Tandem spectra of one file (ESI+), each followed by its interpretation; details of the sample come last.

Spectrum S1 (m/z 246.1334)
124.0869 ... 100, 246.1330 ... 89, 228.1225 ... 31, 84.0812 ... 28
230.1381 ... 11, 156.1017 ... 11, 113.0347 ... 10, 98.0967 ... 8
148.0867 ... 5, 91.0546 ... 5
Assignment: Composition C11H20NO5+; not identified further. This ion alone may not settle the call. Retention 344 s.

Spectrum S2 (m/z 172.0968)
84.0448 ... 100 C4H6NO+ (loss of C4H8O2), 130.0498 ... 69 C5H8NO3+ (loss of C3H6), 149.9402 ... 62, 72.0449 ... 59 C3H6NO+
90.9036 ... 55, 86.0968 ... 54 C5H12N+ (loss of C3H2O3), 172.0967 ... 49 precursor, 89.0713 ... 49
128.0705 ... 44 C6H10NO2+ (loss of C2H4O), 131.9296 ... 44
Assignment: Ion C8H14NO3+, likely [M+H]+ of C8H13NO3; structure open. Retention 345 s.

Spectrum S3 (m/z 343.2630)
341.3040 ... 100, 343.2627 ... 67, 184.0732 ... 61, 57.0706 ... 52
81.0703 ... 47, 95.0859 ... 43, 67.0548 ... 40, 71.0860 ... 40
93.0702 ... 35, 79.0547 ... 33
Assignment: Fragments with one fitting formula: 95.0859 C7H11+, 93.0702 C7H9+, 81.0703 C6H9+, 79.0547 C6H7+, 71.0860 C5H11+, 67.0548 C5H7+, 57.0706 C4H9+. Retention 348 s.

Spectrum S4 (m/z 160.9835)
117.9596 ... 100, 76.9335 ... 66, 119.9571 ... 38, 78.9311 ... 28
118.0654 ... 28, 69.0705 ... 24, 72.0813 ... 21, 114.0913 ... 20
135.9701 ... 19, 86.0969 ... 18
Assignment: No annotation. Retention 341 s.

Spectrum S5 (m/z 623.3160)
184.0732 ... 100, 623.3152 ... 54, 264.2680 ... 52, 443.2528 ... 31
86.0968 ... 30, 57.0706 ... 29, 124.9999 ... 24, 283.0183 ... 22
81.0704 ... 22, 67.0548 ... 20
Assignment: Mass differences fit C6H12O6 to 443.2528. Fragments with one fitting formula: 86.0968 C5H12N+, 81.0704 C6H9+, 67.0548 C5H7+, 57.0706 C4H9+. Retention 335 s.

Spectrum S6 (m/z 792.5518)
184.0732 ... 100 C5H15NO4P+, 86.0968 ... 80 C5H12N+, 84.0812 ... 58 C5H10N+, 70.0657 ... 57 C4H8N+
651.5330 ... 42, 129.1022 ... 30, 84.0448 ... 29 C4H6NO+, 91.0546 ... 27 C7H7+
124.9998 ... 23 C2H6O4P+, 120.0809 ... 20 C8H10N+
Assignment: Composition C45H79NO8P+; not identified further. A better scan would help confirm this. Retention 346 s.

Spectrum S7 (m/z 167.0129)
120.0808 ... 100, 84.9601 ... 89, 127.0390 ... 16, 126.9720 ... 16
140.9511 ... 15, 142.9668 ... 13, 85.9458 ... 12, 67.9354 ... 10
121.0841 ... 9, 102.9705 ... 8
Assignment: Reads as inorganic or metal-containing ion. A better scan would help confirm this. Retention 348 s.

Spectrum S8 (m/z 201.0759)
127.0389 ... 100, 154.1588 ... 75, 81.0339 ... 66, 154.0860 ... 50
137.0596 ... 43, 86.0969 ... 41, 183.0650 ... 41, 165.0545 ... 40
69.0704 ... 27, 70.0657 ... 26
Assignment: Mass differences fit H2O to 183.0650, 2 H2O to 165.0545, CH2O2 + H2O to 137.0596. Fragments with one fitting formula: 81.0339 C5H5O+, 70.0657 C4H8N+, 69.0704 C5H9+. Possible markers: 70.0657 (proline immonium). Retention 340 s.

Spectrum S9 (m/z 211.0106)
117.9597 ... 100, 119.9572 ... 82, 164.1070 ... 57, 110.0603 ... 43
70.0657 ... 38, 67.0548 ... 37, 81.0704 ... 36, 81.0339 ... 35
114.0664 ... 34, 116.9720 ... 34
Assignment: No annotation. Retention 342 s.

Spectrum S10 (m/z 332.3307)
91.0546 ... 100 C7H7+, 332.3304 ... 98 precursor, 58.0658 ... 38 C3H8N+, 240.2679 ... 25 C16H34N+ (loss of C7H8)
57.0706 ... 13 C4H9+, 95.0858 ... 9 C7H11+, 81.0705 ... 9 C6H9+, 71.0861 ... 8 C5H11+
92.0579 ... 6, 313.2730 ... 6
Assignment: [M]+ of C23H42N; probably Benzyl-dimethyl-tetradecylammonium, CCCCCCCCCCCCCC[N+](C)(C)Cc1ccccc1 or a near isomer. Retention 337 s.
Ranked candidates for C23H42N [M]+: Benzyl-dimethyl-tetradecylammonium, CCCCCCCCCCCCCC[N+](C)(C)Cc1ccccc1: 72% | other: 28%

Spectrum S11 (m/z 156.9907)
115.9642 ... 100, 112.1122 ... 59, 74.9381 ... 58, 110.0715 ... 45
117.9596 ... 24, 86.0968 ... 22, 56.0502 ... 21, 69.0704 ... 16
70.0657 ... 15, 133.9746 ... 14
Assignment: Reads as inorganic or metal-containing ion. A better scan would help confirm this. Retention 340 s.

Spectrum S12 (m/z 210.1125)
117.9596 ... 100, 210.1112 ... 36 precursor, 164.1068 ... 26 C10H14NO+ (loss of CH2O2), 135.9700 ... 21
118.9676 ... 20, 67.0548 ... 16 C5H7+, 81.0703 ... 16 C6H9+, 119.9571 ... 15
110.0602 ... 15 C6H8NO+, 70.0657 ... 15 C4H8N+
Assignment: Best ion formula, uncertain: C11H16NO3+. Retention 346 s.

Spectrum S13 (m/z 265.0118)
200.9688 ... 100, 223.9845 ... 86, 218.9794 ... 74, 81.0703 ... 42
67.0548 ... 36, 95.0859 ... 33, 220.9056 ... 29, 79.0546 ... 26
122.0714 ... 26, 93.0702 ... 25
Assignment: Fragments with one fitting formula: 81.0703 C6H9+, 79.0546 C6H7+, 67.0548 C5H7+. Retention 347 s.

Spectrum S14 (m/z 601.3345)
341.3043 ... 100 C21H41O3+, 57.0706 ... 60 C4H9+, 67.0548 ... 48 C5H7+, 95.0858 ... 47 C7H11+
81.0704 ... 44 C6H9+, 71.0861 ... 38 C5H11+, 98.9845 ... 34 H4O4P+, 91.0546 ... 29 C7H7+
155.0102 ... 28 C3H8O5P+, 313.2730 ... 27 C19H37O3+
Assignment: Tentatively the lipid LPI 18:0 (C27H53O12P, [M+H]+). Retention 336 s.

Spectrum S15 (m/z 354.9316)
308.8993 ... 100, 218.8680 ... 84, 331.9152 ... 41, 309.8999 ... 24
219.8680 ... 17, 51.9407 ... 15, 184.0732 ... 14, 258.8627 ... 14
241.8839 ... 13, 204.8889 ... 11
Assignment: Reads as inorganic or metal-containing ion. Retention 338 s.

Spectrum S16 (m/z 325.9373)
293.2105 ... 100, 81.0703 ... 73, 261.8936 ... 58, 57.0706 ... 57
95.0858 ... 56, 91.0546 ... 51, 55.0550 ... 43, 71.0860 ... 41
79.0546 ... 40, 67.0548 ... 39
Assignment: Reads as inorganic or metal-containing ion. A better scan would help confirm this. Retention 348 s.

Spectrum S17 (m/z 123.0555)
123.0553 ... 100 precursor, 80.0499 ... 19 C5H6N+ (loss of HNCO), 96.0447 ... 8 C5H6NO+ (loss of HCN), 83.0608 ... 4
95.0494 ... 3, 105.0701 ... 3, 107.0605 ... 2, 106.0292 ... 1 C6H4NO+ (loss of NH3)
82.0654 ... 1, 94.0657 ... 1
Assignment: Tentatively Nicotinamide, NC(=O)c1cccnc1 or a related isomer (C6H6N2O, [M+H]+). Class: Pyridines and derivatives. Retention 340 s.
Ranked candidates for C6H6N2O [M+H]+: Nicotinamide, NC(=O)c1cccnc1: 41% | other: 59%

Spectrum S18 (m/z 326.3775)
326.3772 ... 100 precursor, 186.2215 ... 13 C12H28N+, 57.0706 ... 8 C4H9+, 58.0658 ... 5 C3H8N+
293.2095 ... 3, 71.0860 ... 3 C5H11+, 81.0703 ... 3, 67.0548 ... 3
91.0547 ... 2, 261.8938 ... 2
Assignment: [M]+ of C22H48N; probably Didecyl-dimethylammonium, CCCCCCCCCC[N+](C)(C)CCCCCCCCCC or a near isomer. Retention 338 s.
Ranked candidates for C22H48N [M]+: Didecyl-dimethylammonium, CCCCCCCCCC[N+](C)(C)CCCCCCCCCC: 87% | other: 13%

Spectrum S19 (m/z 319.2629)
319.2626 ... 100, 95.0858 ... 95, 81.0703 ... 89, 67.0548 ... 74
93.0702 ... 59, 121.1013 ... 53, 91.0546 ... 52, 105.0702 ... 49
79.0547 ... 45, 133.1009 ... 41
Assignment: Fragments with one fitting formula: 133.1009 C10H13+, 121.1013 C9H13+, 105.0702 C8H9+, 95.0858 C7H11+, 93.0702 C7H9+, 91.0546 C7H7+, 81.0703 C6H9+, 79.0547 C6H7+, 67.0548 C5H7+. Possible markers: 91.0546 (benzyl or tropylium). Retention 344 s.

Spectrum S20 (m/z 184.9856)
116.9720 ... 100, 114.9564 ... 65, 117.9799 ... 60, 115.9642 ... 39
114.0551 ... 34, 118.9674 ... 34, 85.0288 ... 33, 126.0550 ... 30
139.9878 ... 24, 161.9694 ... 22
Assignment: Reads as inorganic or metal-containing ion. Retention 338 s.

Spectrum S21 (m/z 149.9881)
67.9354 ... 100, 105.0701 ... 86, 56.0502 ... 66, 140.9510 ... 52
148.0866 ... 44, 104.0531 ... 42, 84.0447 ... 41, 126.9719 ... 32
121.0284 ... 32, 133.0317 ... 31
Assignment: Unknown. Retention 341 s.

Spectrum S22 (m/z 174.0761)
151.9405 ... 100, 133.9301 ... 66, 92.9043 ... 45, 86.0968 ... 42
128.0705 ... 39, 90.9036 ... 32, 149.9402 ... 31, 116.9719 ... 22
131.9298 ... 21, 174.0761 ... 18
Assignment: Best ion formula, uncertain: C7H12NO4+. The call may need more than this one scan. Some main peaks are unassigned, so the spectrum may be mixed. Retention 344 s.

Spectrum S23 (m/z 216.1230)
216.1228 ... 100 precursor, 200.1280 ... 45, 198.1124 ... 37 C10H16NO3+ (loss of H2O), 126.0914 ... 32 C7H12NO+ (loss of C3H6O3)
151.9406 ... 25, 133.9301 ... 19, 70.0657 ... 17 C4H8N+, 84.0813 ... 14 C5H10N+
174.9566 ... 13, 153.9367 ... 12
Assignment: Composition C10H18NO4+; not identified further. Retention 340 s.

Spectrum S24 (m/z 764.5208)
184.0732 ... 100 C5H15NO4P+, 86.0968 ... 36 C5H12N+, 124.9998 ... 21 C2H6O4P+, 623.5019 ... 20
185.0768 ... 20, 91.0546 ... 10 C7H7+, 186.0776 ... 10, 67.0548 ... 10 C5H7+
624.5059 ... 9, 57.0706 ... 7 C4H9+
Assignment: Best ion formula, uncertain: C43H75NO8P+. Retention 345 s.

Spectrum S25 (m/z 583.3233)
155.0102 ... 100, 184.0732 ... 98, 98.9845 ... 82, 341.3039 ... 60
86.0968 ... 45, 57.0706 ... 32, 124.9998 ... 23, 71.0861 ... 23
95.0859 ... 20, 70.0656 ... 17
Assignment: Fragments with one fitting formula: 95.0859 C7H11+, 86.0968 C5H12N+, 71.0861 C5H11+, 70.0656 C4H8N+, 57.0706 C4H9+. Possible markers: 70.0656 (proline immonium). Retention 346 s.

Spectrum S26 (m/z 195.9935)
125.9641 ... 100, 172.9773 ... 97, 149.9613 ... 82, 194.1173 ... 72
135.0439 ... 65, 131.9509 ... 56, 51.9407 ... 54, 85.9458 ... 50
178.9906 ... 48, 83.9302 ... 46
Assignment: Reads as inorganic or metal-containing ion. Retention 338 s.

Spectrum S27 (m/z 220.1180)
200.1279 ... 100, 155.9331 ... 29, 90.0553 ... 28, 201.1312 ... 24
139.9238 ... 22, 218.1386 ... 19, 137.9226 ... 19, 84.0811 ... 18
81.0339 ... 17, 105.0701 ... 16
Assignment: Best ion formula, uncertain: C9H18NO5+. The call may need more than this one scan. Some main peaks are unassigned, so the spectrum may be mixed. Retention 346 s.

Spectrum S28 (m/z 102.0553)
59.0610 ... 100, 85.0288 ... 92 C4H5O2+ (loss of NH3), 60.0450 ... 41 C2H6NO+ (loss of C2H2O), 102.0552 ... 39 precursor
56.0502 ... 29 C3H6N+ (loss of CH2O2), 100.0760 ... 26, 58.0658 ... 22 C3H8N+ (loss of CO2), 57.0342 ... 13 C3H5O+ (loss of CH3NO)
84.0448 ... 13 C4H6NO+ (loss of H2O), 55.0549 ... 9
Assignment: Ion C4H8NO2+, likely [M+H]+ of C4H7NO2; structure open. Retention 338 s.
Ranked candidates for C4H7NO2 [M+H]+: Acetoacetamide, CC(=O)CC(N)=O: 19% | other: 81%

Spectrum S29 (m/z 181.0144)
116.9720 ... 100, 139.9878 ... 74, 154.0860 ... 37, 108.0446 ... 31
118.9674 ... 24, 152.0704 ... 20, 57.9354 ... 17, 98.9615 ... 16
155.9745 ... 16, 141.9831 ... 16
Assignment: Reads as inorganic or metal-containing ion. A better scan would help confirm this. Retention 337 s.

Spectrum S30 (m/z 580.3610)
184.0732 ... 100 C5H15NO4P+, 86.0968 ... 38 C5H12N+, 124.9998 ... 23 C2H6O4P+, 580.3599 ... 11 precursor
60.0814 ... 9 C3H10N+, 70.0657 ... 7 C4H8N+, 185.0766 ... 6, 57.0705 ... 6 C4H9+
98.9844 ... 5 H4O4P+, 104.1073 ... 4 C5H14NO+
Assignment: Ion C28H55NO9P+, likely [M+H]+ of C28H54NO9P; structure open. Retention 342 s.

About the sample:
Organism or sample type: Mus musculus
Mass spectrometer: Q Exactive Plus
Study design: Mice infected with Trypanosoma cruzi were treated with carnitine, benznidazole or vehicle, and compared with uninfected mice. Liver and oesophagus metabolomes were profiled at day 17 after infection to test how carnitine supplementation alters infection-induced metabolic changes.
Sample metadata: treatment: infected, benznidazole; health: acute Chagas disease; material: liver; method: C8 column, positive mode, Q Exactive Plus; time: 17 days after infection; strain: C3H/HeJ
Data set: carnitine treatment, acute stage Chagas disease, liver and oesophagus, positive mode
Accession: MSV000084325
